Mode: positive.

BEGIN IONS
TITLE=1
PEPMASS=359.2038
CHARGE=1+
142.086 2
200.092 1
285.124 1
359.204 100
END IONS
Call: The ion is C16H32NaO7+. This ion alone may not settle the call. Retention 635 s.

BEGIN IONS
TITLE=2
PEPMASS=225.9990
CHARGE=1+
166.123 1
166.986 1
179.994 100 C8H6NS2+
180.997 2
198.004 6 C8H8NOS2+
207.989 74 C9H6NOS2+
208.992 2
225.999 26 C9H8NO2S2+ precursor
END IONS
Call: [M+H]+ of C9H7NO2S2, probably 2-(1,3-benzothiazol-2-ylsulfanyl)acetic acid, O=C(O)CSc1nc2ccccc2s1. Estimated probability 0.79. Retention 635 s.
Possible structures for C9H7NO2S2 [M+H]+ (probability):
- 2-(1,3-benzothiazol-2-ylsulfanyl)acetic acid, O=C(O)CSc1nc2ccccc2s1 (79%)
- other (21%)

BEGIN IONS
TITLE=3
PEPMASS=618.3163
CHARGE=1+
91.054 4 C7H7+
92.049 5 C6H6N+
93.070 10 C7H9+
103.054 6 C8H7+
105.070 10 C8H9+
119.086 4 C9H11+
120.044 100 C7H6NO+
121.064 13 C8H9O+
131.049 8 C9H7O+
131.085 7 C10H11+
133.076 5 C8H9N2+
138.091 15 C8H12NO+
143.086 6 C11H11+
145.065 9 C10H9O+
145.101 5 C11H13+
147.080 4 C10H11O+
149.059 8 C9H9O2+
159.080 5 C11H11O+
161.071 47 C9H9N2O+
184.073 18 C9H12O4+•
191.082 16 C10H11N2O2+
229.133 6 C14H17N2O+
249.123 14 C13H17N2O3+
257.128 8 C15H17N2O2+
316.189 7
356.184 6
435.228 8 C26H31N2O4+
452.254 5 C26H34N3O4+
END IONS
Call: Likely formula C35H43N3O7 ([M+H]+, ion C35H44N3O7+). Estimated probability 0.85. Retention 636 s.

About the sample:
Source given for the study: environmental samples
Mass spectrometer: Q Exactive
Preparation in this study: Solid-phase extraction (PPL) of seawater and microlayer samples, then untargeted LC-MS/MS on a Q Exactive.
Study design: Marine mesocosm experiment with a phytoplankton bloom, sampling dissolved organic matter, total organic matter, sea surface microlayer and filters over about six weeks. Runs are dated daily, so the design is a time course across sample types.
Setting: seaspray mesocosm
Extract: solid-phase extraction (PPL)
Material: total organic matter
Dataset: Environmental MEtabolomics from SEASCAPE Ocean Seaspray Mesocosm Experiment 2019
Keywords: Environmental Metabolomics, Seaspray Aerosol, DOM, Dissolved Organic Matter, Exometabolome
